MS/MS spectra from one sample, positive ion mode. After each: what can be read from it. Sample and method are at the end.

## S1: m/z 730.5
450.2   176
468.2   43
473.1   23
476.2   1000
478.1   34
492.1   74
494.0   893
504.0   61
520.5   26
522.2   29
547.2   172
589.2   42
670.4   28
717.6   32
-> Best ion formula, uncertain: C40H77NO8P+. A better scan would help confirm this. tR 1136 s.

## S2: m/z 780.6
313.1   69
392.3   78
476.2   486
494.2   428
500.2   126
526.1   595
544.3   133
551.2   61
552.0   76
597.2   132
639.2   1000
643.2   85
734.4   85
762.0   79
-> Best ion formula, uncertain: C44H79NO8P+. A better scan would help confirm this. tR 1102 s.

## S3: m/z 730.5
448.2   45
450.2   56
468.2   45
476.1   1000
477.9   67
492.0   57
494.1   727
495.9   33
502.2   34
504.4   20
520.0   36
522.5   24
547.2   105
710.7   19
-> Best ion formula, uncertain: C40H77NO8P+. A better scan would help confirm this. tR 1147 s.

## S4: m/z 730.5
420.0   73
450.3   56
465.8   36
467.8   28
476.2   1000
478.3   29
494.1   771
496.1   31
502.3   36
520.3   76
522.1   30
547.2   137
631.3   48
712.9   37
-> Best ion formula, uncertain: C40H77NO8P+. A better scan would help confirm this. tR 1138 s.

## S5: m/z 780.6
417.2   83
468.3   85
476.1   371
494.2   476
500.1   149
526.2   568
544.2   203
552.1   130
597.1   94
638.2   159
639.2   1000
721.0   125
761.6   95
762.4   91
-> Best ion formula, uncertain: C44H79NO8P+. A better scan would help confirm this. tR 1107 s.

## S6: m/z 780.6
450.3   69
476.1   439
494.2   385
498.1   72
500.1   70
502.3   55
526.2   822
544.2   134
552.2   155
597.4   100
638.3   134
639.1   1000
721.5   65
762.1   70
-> Best ion formula, uncertain: C44H79NO8P+. A better scan would help confirm this. tR 1104 s.

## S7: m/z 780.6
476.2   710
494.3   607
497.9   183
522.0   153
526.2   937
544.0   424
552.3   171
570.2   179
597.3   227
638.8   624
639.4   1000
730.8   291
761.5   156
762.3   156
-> Best ion formula, uncertain: C44H79NO8P+. tR 1111 s.

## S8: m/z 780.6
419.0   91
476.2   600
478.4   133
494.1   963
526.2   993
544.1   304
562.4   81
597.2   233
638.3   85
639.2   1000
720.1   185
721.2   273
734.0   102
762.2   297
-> Best ion formula, uncertain: C44H79NO8P+. A better scan would help confirm this. tR 1120 s.

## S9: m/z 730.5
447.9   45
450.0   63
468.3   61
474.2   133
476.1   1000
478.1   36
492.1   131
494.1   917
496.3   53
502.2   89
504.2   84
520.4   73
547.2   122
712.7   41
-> Best ion formula, uncertain: C40H77NO8P+. A better scan would help confirm this. tR 1151 s.

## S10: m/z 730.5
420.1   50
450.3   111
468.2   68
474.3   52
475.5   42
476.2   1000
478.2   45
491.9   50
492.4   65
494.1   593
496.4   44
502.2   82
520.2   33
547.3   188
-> Best ion formula, uncertain: C40H77NO8P+. A better scan would help confirm this. tR 1150 s.

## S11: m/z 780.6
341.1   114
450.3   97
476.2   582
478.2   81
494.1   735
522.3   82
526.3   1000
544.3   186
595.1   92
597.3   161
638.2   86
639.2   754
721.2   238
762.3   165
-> Best ion formula, uncertain: C44H79NO8P+. A better scan would help confirm this. tR 1122 s.

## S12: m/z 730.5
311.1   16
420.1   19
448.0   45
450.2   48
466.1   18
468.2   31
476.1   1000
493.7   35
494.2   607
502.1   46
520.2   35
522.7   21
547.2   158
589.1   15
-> Best ion formula, uncertain: C40H77NO8P+. A better scan would help confirm this. tR 1133 s.

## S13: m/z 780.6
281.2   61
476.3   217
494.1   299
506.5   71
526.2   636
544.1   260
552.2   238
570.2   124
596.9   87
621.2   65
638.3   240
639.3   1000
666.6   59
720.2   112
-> Best ion formula, uncertain: C44H79NO8P+. A better scan would help confirm this. tR 1101 s.

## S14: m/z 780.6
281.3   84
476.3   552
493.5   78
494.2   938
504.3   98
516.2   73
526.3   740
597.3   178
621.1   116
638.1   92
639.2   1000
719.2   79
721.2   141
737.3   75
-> Best ion formula, uncertain: C44H79NO8P+. A better scan would help confirm this. tR 1114 s.

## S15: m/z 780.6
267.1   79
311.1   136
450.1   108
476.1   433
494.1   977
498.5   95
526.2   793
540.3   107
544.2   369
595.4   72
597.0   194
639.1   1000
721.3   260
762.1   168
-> Best ion formula, uncertain: C44H79NO8P+. tR 1116 s.

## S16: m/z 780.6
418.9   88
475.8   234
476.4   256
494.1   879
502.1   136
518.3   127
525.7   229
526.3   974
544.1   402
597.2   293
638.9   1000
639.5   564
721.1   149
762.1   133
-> Best ion formula, uncertain: C44H79NO8P+. tR 1110 s.

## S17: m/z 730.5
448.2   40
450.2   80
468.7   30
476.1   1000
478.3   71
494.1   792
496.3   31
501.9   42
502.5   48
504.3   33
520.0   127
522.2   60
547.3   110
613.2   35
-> Best ion formula, uncertain: C40H77NO8P+. A better scan would help confirm this. tR 1143 s.

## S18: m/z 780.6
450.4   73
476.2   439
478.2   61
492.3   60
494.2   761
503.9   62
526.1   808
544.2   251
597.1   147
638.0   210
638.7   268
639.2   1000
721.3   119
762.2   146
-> Best ion formula, uncertain: C44H79NO8P+. A better scan would help confirm this. tR 1119 s.

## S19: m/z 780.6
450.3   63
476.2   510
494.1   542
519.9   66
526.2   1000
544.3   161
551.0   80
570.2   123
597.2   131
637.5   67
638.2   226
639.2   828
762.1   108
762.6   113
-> Best ion formula, uncertain: C44H79NO8P+. A better scan would help confirm this. tR 1108 s.

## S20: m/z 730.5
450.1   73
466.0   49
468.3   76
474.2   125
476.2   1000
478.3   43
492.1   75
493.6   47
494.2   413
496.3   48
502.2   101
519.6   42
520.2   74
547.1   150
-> Best ion formula, uncertain: C40H77NO8P+. A better scan would help confirm this. tR 1149 s.

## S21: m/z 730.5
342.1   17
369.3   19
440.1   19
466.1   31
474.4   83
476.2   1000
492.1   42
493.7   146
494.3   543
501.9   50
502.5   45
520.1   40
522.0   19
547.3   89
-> Best ion formula, uncertain: C40H77NO8P+. A better scan would help confirm this. tR 1140 s.

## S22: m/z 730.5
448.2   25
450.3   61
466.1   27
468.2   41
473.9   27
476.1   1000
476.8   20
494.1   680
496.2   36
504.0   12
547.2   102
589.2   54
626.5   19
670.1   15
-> Best ion formula, uncertain: C40H77NO8P+. A better scan would help confirm this. tR 1137 s.

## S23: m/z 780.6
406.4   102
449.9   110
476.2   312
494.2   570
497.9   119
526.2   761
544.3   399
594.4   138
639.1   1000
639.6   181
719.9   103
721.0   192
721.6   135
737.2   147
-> Best ion formula, uncertain: C44H79NO8P+. tR 1113 s.

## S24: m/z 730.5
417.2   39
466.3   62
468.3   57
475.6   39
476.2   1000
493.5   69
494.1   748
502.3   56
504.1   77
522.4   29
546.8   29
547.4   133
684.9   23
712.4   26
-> Best ion formula, uncertain: C40H77NO8P+. A better scan would help confirm this. tR 1123 s.

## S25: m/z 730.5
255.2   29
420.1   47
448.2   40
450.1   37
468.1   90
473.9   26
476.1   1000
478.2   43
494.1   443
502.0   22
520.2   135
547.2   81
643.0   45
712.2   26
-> Best ion formula, uncertain: C40H77NO8P+. A better scan would help confirm this. tR 1142 s.

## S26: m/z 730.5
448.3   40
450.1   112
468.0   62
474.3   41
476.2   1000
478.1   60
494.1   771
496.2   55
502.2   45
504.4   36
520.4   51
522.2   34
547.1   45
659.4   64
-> Best ion formula, uncertain: C40H77NO8P+. A better scan would help confirm this. tR 1146 s.

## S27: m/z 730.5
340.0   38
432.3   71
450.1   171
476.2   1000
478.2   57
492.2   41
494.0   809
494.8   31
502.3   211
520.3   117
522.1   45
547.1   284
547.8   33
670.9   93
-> Best ion formula, uncertain: C40H77NO8P+. A better scan would help confirm this. tR 1145 s.

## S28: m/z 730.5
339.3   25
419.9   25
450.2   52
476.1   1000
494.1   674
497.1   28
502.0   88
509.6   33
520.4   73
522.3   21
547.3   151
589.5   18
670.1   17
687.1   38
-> Best ion formula, uncertain: C40H77NO8P+. A better scan would help confirm this. tR 1130 s.

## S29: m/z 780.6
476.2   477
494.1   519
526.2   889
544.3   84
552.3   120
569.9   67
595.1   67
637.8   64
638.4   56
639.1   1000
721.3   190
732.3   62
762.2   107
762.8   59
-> Best ion formula, uncertain: C44H79NO8P+. tR 1105 s.

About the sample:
Species: Homo sapiens
Preparation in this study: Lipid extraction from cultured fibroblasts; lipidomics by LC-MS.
Material: fibroblast cells
Treatment: human cytomegalovirus infection
Study: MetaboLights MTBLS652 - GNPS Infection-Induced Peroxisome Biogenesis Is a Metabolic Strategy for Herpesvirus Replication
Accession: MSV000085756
